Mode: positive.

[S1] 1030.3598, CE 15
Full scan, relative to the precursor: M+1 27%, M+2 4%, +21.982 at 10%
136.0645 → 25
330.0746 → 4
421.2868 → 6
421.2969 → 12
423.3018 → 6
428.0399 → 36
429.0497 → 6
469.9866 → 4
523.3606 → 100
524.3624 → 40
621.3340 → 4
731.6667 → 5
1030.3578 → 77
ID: Composition C39H67N7O17P3S+; not identified further. It comes off at 23.9 min.

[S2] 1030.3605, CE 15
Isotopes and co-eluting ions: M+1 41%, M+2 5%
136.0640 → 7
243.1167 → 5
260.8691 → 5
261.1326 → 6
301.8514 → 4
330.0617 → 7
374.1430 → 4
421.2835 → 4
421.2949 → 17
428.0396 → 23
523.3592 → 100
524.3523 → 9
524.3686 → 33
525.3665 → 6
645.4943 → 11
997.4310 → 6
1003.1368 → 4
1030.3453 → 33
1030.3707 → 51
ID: Composition C39H67N7O17P3S+; not identified further. A better scan would help confirm this. It comes off at 23.7 min.

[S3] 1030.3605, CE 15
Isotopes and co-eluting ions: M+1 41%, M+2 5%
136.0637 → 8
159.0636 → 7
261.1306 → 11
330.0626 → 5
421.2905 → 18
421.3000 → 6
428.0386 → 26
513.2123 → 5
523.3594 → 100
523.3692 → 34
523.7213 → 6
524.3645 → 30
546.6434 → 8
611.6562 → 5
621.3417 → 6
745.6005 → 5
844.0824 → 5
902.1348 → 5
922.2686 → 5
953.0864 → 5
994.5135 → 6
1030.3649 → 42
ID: Tentative composition C39H67N7O17P3S+. A better scan would help confirm this. Some main peaks are unassigned, so the spectrum may be mixed. It comes off at 23.7 min.

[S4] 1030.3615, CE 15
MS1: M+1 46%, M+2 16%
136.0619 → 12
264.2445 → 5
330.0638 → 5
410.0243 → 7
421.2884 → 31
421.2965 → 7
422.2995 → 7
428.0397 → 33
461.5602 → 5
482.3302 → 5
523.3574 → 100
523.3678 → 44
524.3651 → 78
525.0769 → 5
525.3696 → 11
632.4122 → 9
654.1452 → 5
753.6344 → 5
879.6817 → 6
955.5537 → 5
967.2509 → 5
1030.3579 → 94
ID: Tentative composition C39H67N7O17P3S+. A better scan would help confirm this. Some main peaks are unassigned, so the spectrum may be mixed. It comes off at 23.6 min.

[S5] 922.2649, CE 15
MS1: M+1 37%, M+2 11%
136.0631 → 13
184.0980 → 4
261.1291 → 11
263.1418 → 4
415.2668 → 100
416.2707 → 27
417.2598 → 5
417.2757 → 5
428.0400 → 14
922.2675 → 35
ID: [M+H]+ of C31H54N7O17P3S; best candidate, uncertain: decanoyl-CoA, CCCCCCCCCC(=O)SCCNC(=O)CCNC(=O)C(O)C(C)(C)COP(=O)(O)OP(=O)(O)OCC1OC(n2cnc3c(N)ncnc32)C(O)C1OP(=O)(O)O. Class: Fatty Acyls. It comes off at 24.0 min.
Chance of each structure for C31H54N7O17P3S [M+H]+: decanoyl-CoA, CCCCCCCCCC(=O)SCCNC(=O)CCNC(=O)C(O)C(C)(C)COP(=O)(O)OP(=O)(O)OCC1OC(n2cnc3c(N)ncnc32)C(O)C1OP(=O)(O)O, p=0.52; CCC(C)CCCCCC(=O)SCCNC(=O)CCNC(=O)C(O)C(C)(C)COP(=O)(O)OP(=O)(O)OCC1OC(n2cnc3c(N)ncnc32)C(O)C1OP(=O)(O)O, p=0.06; CC(C)CCCCCCC(=O)SCCNC(=O)CCNC(=O)C(O)C(C)(C)COP(=O)(O)OP(=O)(O)OCC1OC(n2cnc3c(N)ncnc32)C(O)C1OP(=O)(O)O, p=0.06; CCCCCC(C)CCC(=O)SCCNC(=O)CCNC(=O)C(O)C(C)(C)COP(=O)(O)OP(=O)(O)OCC1OC(n2cnc3c(N)ncnc32)C(O)C1OP(=O)(O)O, p=0.06; CCCC(C)CCCCC(=O)SCCNC(=O)CCNC(=O)C(O)C(C)(C)COP(=O)(O)OP(=O)(O)OCC1OC(n2cnc3c(N)ncnc32)C(O)C1OP(=O)(O)O, p=0.05; something else, p=0.25

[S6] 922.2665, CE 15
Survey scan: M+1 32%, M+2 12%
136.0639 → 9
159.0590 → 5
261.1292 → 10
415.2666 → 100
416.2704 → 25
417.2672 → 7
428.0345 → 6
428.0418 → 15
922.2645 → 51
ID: Composition C31H55N7O17P3S+; not identified further. Class: Fatty Acyls. A better scan would help confirm this. It comes off at 23.7 min.

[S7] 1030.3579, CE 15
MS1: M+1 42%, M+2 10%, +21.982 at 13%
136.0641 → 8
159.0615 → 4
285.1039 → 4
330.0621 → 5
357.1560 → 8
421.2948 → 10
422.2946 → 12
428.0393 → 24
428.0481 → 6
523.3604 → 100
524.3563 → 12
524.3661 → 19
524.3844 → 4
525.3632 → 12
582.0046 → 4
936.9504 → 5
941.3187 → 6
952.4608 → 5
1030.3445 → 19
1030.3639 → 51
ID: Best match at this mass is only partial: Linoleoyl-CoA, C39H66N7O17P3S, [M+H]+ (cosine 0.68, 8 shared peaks). It comes off at 24.2 min.

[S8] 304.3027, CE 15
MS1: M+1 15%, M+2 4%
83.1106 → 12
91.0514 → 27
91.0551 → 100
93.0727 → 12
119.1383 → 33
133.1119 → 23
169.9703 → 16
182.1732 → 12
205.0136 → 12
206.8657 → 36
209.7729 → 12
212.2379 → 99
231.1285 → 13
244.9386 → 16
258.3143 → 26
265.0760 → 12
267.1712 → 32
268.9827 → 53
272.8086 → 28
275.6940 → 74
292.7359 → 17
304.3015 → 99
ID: Composition C21H38N+; not identified further. A better scan would help confirm this. Some main peaks are unassigned, so the spectrum may be mixed. It comes off at 23.5 min.

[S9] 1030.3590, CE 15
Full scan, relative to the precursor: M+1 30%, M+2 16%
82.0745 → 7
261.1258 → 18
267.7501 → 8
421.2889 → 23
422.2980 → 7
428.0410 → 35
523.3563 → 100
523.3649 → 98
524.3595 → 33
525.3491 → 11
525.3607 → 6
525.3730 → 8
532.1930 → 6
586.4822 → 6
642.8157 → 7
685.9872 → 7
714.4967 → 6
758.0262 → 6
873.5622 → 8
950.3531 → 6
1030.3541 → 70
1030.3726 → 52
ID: Tentative composition C39H67N7O17P3S+. Some main peaks are unassigned, so the spectrum may be mixed. It comes off at 23.4 min.

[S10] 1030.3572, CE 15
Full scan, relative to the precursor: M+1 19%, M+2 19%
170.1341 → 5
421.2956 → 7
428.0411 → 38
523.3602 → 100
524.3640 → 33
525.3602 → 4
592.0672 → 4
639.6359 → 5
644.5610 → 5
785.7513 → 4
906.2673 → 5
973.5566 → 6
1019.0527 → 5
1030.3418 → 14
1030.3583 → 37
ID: Tentative composition C39H67N7O17P3S+. Some main peaks are unassigned, so the spectrum may be mixed. It comes off at 24.1 min.

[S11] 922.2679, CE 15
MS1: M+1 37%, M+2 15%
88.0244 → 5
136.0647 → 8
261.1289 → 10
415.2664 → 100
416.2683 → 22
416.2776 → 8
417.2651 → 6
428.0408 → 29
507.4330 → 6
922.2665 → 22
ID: Likely formula C31H54N7O17P3S ([M+H]+, ion C31H55N7O17P3S+). Class: Fatty Acyls. A better scan would help confirm this. It comes off at 24.2 min.
Chance of each structure for C31H54N7O17P3S [M+H]+: decanoyl-CoA, CCCCCCCCCC(=O)SCCNC(=O)CCNC(=O)C(O)C(C)(C)COP(=O)(O)OP(=O)(O)OCC1OC(n2cnc3c(N)ncnc32)C(O)C1OP(=O)(O)O, p=0.48; CCC(C)CCCCCC(=O)SCCNC(=O)CCNC(=O)C(O)C(C)(C)COP(=O)(O)OP(=O)(O)OCC1OC(n2cnc3c(N)ncnc32)C(O)C1OP(=O)(O)O, p=0.05; CC(C)CCCCCCC(=O)SCCNC(=O)CCNC(=O)C(O)C(C)(C)COP(=O)(O)OP(=O)(O)OCC1OC(n2cnc3c(N)ncnc32)C(O)C1OP(=O)(O)O, p=0.05; CCCCCC(C)CCC(=O)SCCNC(=O)CCNC(=O)C(O)C(C)(C)COP(=O)(O)OP(=O)(O)OCC1OC(n2cnc3c(N)ncnc32)C(O)C1OP(=O)(O)O, p=0.05; CCCC(C)CCCCC(=O)SCCNC(=O)CCNC(=O)C(O)C(C)(C)COP(=O)(O)OP(=O)(O)OCC1OC(n2cnc3c(N)ncnc32)C(O)C1OP(=O)(O)O, p=0.05; something else, p=0.32

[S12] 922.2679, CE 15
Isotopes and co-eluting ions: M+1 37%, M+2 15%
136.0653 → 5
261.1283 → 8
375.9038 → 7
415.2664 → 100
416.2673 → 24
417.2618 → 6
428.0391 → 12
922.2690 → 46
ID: Likely formula C31H54N7O17P3S ([M+H]+, ion C31H55N7O17P3S+). Class: Fatty Acyls. A better scan would help confirm this. It comes off at 24.2 min.
Chance of each structure for C31H54N7O17P3S [M+H]+: decanoyl-CoA, CCCCCCCCCC(=O)SCCNC(=O)CCNC(=O)C(O)C(C)(C)COP(=O)(O)OP(=O)(O)OCC1OC(n2cnc3c(N)ncnc32)C(O)C1OP(=O)(O)O, p=0.48; CCC(C)CCCCCC(=O)SCCNC(=O)CCNC(=O)C(O)C(C)(C)COP(=O)(O)OP(=O)(O)OCC1OC(n2cnc3c(N)ncnc32)C(O)C1OP(=O)(O)O, p=0.05; CC(C)CCCCCCC(=O)SCCNC(=O)CCNC(=O)C(O)C(C)(C)COP(=O)(O)OP(=O)(O)OCC1OC(n2cnc3c(N)ncnc32)C(O)C1OP(=O)(O)O, p=0.05; CCCCCC(C)CCC(=O)SCCNC(=O)CCNC(=O)C(O)C(C)(C)COP(=O)(O)OP(=O)(O)OCC1OC(n2cnc3c(N)ncnc32)C(O)C1OP(=O)(O)O, p=0.05; CCCC(C)CCCCC(=O)SCCNC(=O)CCNC(=O)C(O)C(C)(C)COP(=O)(O)OP(=O)(O)OCC1OC(n2cnc3c(N)ncnc32)C(O)C1OP(=O)(O)O, p=0.05; something else, p=0.32

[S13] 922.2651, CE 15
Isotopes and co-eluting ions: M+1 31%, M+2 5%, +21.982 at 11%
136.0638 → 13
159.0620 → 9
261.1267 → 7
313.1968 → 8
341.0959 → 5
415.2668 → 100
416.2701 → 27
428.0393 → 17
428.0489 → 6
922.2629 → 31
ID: [M+H]+ of C31H54N7O17P3S; best candidate, uncertain: decanoyl-CoA, CCCCCCCCCC(=O)SCCNC(=O)CCNC(=O)C(O)C(C)(C)COP(=O)(O)OP(=O)(O)OCC1OC(n2cnc3c(N)ncnc32)C(O)C1OP(=O)(O)O. Class: Fatty Acyls. It comes off at 23.9 min.
Chance of each structure for C31H54N7O17P3S [M+H]+: decanoyl-CoA, CCCCCCCCCC(=O)SCCNC(=O)CCNC(=O)C(O)C(C)(C)COP(=O)(O)OP(=O)(O)OCC1OC(n2cnc3c(N)ncnc32)C(O)C1OP(=O)(O)O, p=0.53; CCC(C)CCCCCC(=O)SCCNC(=O)CCNC(=O)C(O)C(C)(C)COP(=O)(O)OP(=O)(O)OCC1OC(n2cnc3c(N)ncnc32)C(O)C1OP(=O)(O)O, p=0.06; CC(C)CCCCCCC(=O)SCCNC(=O)CCNC(=O)C(O)C(C)(C)COP(=O)(O)OP(=O)(O)OCC1OC(n2cnc3c(N)ncnc32)C(O)C1OP(=O)(O)O, p=0.06; CCCCCC(C)CCC(=O)SCCNC(=O)CCNC(=O)C(O)C(C)(C)COP(=O)(O)OP(=O)(O)OCC1OC(n2cnc3c(N)ncnc32)C(O)C1OP(=O)(O)O, p=0.06; CCCC(C)CCCCC(=O)SCCNC(=O)CCNC(=O)C(O)C(C)(C)COP(=O)(O)OP(=O)(O)OCC1OC(n2cnc3c(N)ncnc32)C(O)C1OP(=O)(O)O, p=0.05; something else, p=0.24

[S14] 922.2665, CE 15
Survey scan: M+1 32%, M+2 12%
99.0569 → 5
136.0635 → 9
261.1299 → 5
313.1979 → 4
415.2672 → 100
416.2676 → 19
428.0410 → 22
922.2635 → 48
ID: Likely formula C31H54N7O17P3S ([M+H]+, ion C31H55N7O17P3S+). Class: Fatty Acyls. A better scan would help confirm this. It comes off at 23.7 min.
Chance of each structure for C31H54N7O17P3S [M+H]+: decanoyl-CoA, CCCCCCCCCC(=O)SCCNC(=O)CCNC(=O)C(O)C(C)(C)COP(=O)(O)OP(=O)(O)OCC1OC(n2cnc3c(N)ncnc32)C(O)C1OP(=O)(O)O, p=0.48; CCC(C)CCCCCC(=O)SCCNC(=O)CCNC(=O)C(O)C(C)(C)COP(=O)(O)OP(=O)(O)OCC1OC(n2cnc3c(N)ncnc32)C(O)C1OP(=O)(O)O, p=0.05; CC(C)CCCCCCC(=O)SCCNC(=O)CCNC(=O)C(O)C(C)(C)COP(=O)(O)OP(=O)(O)OCC1OC(n2cnc3c(N)ncnc32)C(O)C1OP(=O)(O)O, p=0.05; CCCCCC(C)CCC(=O)SCCNC(=O)CCNC(=O)C(O)C(C)(C)COP(=O)(O)OP(=O)(O)OCC1OC(n2cnc3c(N)ncnc32)C(O)C1OP(=O)(O)O, p=0.05; CCCC(C)CCCCC(=O)SCCNC(=O)CCNC(=O)C(O)C(C)(C)COP(=O)(O)OP(=O)(O)OCC1OC(n2cnc3c(N)ncnc32)C(O)C1OP(=O)(O)O, p=0.05; something else, p=0.32

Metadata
Instrument: Waters SYNAPT G2-S
